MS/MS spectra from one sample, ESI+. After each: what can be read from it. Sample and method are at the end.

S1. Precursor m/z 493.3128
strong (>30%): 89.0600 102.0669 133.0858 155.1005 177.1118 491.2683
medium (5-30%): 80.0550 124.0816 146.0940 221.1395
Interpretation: Low-mass fragments fit 89.0600 C4H9O2+. Often a marker: 89.0600 (polyethylene glycol unit); isomers are possible. Observed at 3.6 min.

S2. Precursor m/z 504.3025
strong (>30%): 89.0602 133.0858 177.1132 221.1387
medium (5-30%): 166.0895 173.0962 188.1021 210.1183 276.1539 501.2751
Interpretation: Composition C21H46NO12+; not identified further. This scan alone may not settle the call. Observed at 3.6 min.
Fragment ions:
  221.1387 C10H21O5+
  173.0962 C12H13O+
  89.0602 C4H9O2+

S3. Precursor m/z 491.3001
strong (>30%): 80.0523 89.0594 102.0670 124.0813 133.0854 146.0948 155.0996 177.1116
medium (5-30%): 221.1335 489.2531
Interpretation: Best ion formula, uncertain: C28H43O7+. This scan alone may not settle the call. Observed at 3.6 min.

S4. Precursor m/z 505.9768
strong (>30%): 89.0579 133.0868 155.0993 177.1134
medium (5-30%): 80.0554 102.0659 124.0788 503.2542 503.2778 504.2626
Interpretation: Low-mass fragments fit 102.0659 C3H8N3O+. Observed at 3.7 min.

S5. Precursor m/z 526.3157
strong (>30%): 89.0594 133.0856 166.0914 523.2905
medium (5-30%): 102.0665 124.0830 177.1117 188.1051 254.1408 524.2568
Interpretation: Low-mass fragments fit 89.0594 C4H9O2+. Often a marker: 89.0594 (polyethylene glycol unit); isomers are possible. Observed at 3.7 min.

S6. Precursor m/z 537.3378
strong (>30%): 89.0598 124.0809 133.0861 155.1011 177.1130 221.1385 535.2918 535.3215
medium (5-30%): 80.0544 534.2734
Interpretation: Best ion formula, uncertain: C27H54O6PS+. This scan alone may not settle the call. Observed at 3.7 min.

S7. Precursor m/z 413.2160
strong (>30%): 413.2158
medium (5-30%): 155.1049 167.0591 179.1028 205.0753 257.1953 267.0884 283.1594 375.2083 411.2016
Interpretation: Best ion formula, uncertain: C21H33O8+. This scan alone may not settle the call. Observed at 3.7 min.

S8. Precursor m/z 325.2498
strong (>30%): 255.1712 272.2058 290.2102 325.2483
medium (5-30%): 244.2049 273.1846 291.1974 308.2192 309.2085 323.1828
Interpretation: Best ion formula, uncertain: C18H33N2O3+. This scan alone may not settle the call. Observed at 3.7 min.

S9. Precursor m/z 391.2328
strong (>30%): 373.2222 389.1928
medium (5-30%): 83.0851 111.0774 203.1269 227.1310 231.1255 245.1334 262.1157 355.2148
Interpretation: Best ion formula, uncertain: C19H35O8+. This scan alone may not settle the call. Observed at 3.8 min.

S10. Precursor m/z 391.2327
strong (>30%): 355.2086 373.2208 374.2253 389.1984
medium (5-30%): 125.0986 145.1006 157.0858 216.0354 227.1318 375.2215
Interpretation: Best ion formula, uncertain: C19H35O8+. This scan alone may not settle the call. Observed at 3.8 min.

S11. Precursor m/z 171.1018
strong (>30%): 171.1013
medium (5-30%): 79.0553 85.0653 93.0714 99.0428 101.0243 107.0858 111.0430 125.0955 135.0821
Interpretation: Composition C9H15O3+; not identified further. This scan alone may not settle the call. Observed at 3.8 min.

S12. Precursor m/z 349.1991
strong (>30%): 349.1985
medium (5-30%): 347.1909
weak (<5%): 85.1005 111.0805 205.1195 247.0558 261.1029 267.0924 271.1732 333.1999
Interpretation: Best ion formula, uncertain: C20H29O5+. This scan alone may not settle the call. Observed at 3.8 min.

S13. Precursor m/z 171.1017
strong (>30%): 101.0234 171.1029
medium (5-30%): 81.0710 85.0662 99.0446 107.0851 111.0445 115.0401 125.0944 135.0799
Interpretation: Precursor loses 2 H2O to 135.0799, C4H8 to 115.0401, CH2O2 + H2O to 107.0851. Formula candidates: C9H15O3+ 0.90. If C9H15O3+: fragments: 135.0799 C9H11O+, 111.0445 C6H7O2+, 107.0851 C8H11+, 101.0234 C4H5O3+, 99.0446 C5H7O2+. Observed at 3.9 min.

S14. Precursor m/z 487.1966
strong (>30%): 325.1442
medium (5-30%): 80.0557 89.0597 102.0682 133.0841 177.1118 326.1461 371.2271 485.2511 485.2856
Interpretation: Best ion formula, uncertain: C26H31O9+. Observed at 3.9 min.
Fragment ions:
  325.1442 C20H21O4+
  89.0597 C4H9O2+

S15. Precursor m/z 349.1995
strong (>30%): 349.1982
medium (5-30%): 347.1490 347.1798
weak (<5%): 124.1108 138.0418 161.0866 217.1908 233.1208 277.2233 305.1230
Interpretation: Unassigned. Observed at 3.9 min.

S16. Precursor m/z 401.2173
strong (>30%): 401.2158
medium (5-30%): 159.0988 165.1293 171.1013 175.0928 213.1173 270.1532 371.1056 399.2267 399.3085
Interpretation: Best ion formula, uncertain: C20H33O8+. This scan alone may not settle the call. Observed at 3.9 min.

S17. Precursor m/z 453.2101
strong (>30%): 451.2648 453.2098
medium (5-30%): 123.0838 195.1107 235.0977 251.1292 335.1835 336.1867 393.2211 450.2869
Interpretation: Best ion formula, uncertain: C21H34NaO9+. Another ion of the same compound would help confirm this. Much of the strong signal is not assigned to this ion. Observed at 3.9 min.

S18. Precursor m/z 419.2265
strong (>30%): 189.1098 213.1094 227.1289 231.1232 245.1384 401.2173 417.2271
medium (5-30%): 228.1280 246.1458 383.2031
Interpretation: Best ion formula, uncertain: C20H35O9+. Observed at 3.9 min.
Fragment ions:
  401.2173 C20H33O8+
  245.1384 C12H21O5+
  231.1232 C11H19O5+

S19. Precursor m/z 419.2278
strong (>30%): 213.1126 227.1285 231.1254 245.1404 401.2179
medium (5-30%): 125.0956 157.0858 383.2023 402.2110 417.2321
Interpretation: Best ion formula, uncertain: C21H31N4O5+. This scan alone may not settle the call. Observed at 3.9 min.
Fragment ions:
  401.2179 C21H29N4O4+
  245.1404 C15H19NO2+•
  231.1254 C14H17NO2+•
  227.1285 C13H15N4+
  157.0858 C8H13O3+
  125.0956 C8H13O+

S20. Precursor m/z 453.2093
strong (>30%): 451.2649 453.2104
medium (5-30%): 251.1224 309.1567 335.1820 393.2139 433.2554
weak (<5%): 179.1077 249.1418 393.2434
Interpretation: Best ion formula, uncertain: C21H34NaO9+. Another ion of the same compound would help confirm this. Observed at 3.9 min.

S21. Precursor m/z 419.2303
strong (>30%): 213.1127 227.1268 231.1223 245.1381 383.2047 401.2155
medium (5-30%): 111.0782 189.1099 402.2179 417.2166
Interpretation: Best ion formula, uncertain: C20H35O9+. Observed at 3.9 min.
Fragment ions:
  401.2155 C20H33O8+
  383.2047 C20H31O7+
  245.1381 C12H21O5+
  231.1223 C11H19O5+
  227.1268 C12H19O4+
  213.1127 C11H17O4+

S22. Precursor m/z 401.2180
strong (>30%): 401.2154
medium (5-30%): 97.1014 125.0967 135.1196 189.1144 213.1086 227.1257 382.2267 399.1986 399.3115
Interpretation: Best ion formula, uncertain: C20H33O8+. This scan alone may not settle the call. Observed at 3.9 min.

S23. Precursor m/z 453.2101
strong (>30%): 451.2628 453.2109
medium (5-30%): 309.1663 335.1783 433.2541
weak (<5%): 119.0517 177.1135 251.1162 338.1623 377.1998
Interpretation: Best ion formula, uncertain: C21H34NaO9+. Another ion of the same compound would help confirm this. Observed at 3.9 min.

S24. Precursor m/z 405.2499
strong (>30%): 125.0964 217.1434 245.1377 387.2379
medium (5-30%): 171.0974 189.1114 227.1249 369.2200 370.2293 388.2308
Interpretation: Best ion formula, uncertain: C20H37O8+. Observed at 4.0 min.
Fragment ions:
  387.2379 C20H35O7+
  245.1377 C12H21O5+
  217.1434 C11H21O4+
  189.1114 C9H17O4+
  125.0964 C8H13O+

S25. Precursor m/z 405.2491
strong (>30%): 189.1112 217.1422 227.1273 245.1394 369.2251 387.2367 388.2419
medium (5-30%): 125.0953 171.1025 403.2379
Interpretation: Best ion formula, uncertain: C20H37O8+. This scan alone may not settle the call. Observed at 4.0 min.
Fragment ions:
  387.2367 C20H35O7+
  369.2251 C20H33O6+
  227.1273 C12H19O4+
  217.1422 C11H21O4+
  189.1112 C9H17O4+
  125.0953 C8H13O+

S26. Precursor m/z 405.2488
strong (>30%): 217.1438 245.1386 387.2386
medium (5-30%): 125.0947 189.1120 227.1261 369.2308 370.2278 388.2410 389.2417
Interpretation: Best ion formula, uncertain: C20H37O8+. This scan alone may not settle the call. Observed at 4.0 min.
Fragment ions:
  387.2386 C20H35O7+
  245.1386 C12H21O5+
  217.1438 C11H21O4+
  189.1120 C9H17O4+

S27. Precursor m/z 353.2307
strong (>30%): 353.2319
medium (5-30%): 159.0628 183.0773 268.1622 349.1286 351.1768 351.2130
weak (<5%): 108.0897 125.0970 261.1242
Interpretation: Best ion formula, uncertain: C20H33O5+. This scan alone may not settle the call. Observed at 4.0 min.

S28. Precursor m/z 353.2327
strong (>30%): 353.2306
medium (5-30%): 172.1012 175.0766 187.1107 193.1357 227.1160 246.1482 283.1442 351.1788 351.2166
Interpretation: Best ion formula, uncertain: C20H33O5+. Observed at 4.0 min.

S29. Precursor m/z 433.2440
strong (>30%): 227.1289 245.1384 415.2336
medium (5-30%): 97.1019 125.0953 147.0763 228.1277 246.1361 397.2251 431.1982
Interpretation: Best ion formula, uncertain: C21H37O9+. This scan alone may not settle the call. Observed at 4.1 min.
Fragment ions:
  415.2336 C21H35O8+
  245.1384 C12H21O5+
  125.0953 C8H13O+
  97.1019 C7H13+

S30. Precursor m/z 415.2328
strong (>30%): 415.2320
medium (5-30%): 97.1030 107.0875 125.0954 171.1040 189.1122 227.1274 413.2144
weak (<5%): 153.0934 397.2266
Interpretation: Best ion formula, uncertain: C21H35O8+. Possibly formed in the source. Observed at 4.1 min.
